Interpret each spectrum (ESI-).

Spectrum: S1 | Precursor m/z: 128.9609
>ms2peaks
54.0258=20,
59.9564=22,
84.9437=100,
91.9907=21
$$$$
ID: Reads as inorganic or metal-containing ion. Estimated probability 0.65. The spectrum may be mixed. tR 14.8 min. CE 53.

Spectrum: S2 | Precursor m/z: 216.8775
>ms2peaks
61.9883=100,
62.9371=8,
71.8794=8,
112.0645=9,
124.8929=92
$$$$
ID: Reads as inorganic or metal-containing ion. A better scan would help confirm this. Estimated probability 0.78. tR 14.8 min. CE 53.

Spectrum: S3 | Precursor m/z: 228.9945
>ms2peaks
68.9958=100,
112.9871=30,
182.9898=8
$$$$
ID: Best ion formula, uncertain: C4H3F6O4-. Estimated probability 0.84. tR 14.9 min. CE 53.
Annotated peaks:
  m/z 68.9958 CF3-
  m/z 182.9898 C3HF6O2-

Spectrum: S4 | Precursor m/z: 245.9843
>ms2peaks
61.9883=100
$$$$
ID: Tentative formulas, best first: C4H9NO7PS- 0.24. tR 14.9 min. CE 53.

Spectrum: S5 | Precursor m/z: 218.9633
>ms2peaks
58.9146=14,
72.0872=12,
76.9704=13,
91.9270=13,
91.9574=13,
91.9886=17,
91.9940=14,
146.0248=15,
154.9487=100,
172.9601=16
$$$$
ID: Reads as inorganic or metal-containing ion. Estimated probability 0.80. tR 14.9 min. CE 53.

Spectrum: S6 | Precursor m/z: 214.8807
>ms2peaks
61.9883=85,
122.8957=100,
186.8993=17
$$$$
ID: Reads as inorganic or metal-containing ion. Estimated probability 0.80. tR 15.0 min. CE 53.

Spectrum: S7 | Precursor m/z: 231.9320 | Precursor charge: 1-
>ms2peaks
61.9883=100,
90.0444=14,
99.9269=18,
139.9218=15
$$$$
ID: Reads as inorganic or metal-containing ion. A better scan would help confirm this. Estimated probability 0.78. tR 15.0 min. CE 53.

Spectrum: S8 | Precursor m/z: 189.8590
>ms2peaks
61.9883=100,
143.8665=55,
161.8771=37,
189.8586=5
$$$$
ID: Reads as inorganic or metal-containing ion. A better scan would help confirm this. Estimated probability 0.78. tR 15.0 min. CE 53.

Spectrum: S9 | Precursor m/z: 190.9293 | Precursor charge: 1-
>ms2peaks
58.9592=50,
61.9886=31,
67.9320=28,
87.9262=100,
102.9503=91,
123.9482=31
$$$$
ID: Reads as inorganic or metal-containing ion. Estimated probability 0.80. tR 15.0 min. CE 53.

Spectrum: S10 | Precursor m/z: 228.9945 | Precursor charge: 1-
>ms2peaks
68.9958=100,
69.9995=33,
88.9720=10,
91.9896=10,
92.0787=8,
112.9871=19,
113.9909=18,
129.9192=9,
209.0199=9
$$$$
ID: Composition C4H3F6O4-; not identified further. A better scan would help confirm this. Estimated probability 0.97. tR 15.1 min. CE 53.
Annotated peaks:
  m/z 68.9958 CF3-

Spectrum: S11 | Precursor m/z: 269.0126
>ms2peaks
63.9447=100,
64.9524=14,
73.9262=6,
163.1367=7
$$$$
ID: Reads as inorganic or metal-containing ion. Estimated probability 0.65. tR 15.1 min. CE 53.

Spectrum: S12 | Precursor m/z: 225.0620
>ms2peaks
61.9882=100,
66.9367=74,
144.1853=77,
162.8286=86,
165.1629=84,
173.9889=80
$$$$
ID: Best ion formula, uncertain: C7H13O8-. A better scan would help confirm this. Some main peaks are unassigned, so the spectrum may be mixed. tR 15.2 min. CE 53.

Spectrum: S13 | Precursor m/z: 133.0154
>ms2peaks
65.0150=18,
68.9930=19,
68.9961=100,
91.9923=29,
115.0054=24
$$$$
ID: Best ion formula, uncertain: C5HN4O-. A better scan would help confirm this. The spectrum may be mixed. tR 15.2 min. CE 53.

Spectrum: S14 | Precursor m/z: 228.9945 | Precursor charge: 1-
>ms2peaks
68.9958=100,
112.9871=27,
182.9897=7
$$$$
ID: Best ion formula, uncertain: C4H3F6O4-. Estimated probability 0.84. tR 15.3 min. CE 53.
Annotated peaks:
  m/z 68.9958 CF3-
  m/z 182.9897 C3HF6O2-

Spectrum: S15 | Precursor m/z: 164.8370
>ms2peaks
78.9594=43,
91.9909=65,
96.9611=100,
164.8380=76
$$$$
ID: Reads as inorganic or metal-containing ion. A better scan would help confirm this. Estimated probability 0.78. tR 15.3 min. CE 53.

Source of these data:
Acquired on: Thermo Q Exactive Orbitrap
Run type: blank
Title: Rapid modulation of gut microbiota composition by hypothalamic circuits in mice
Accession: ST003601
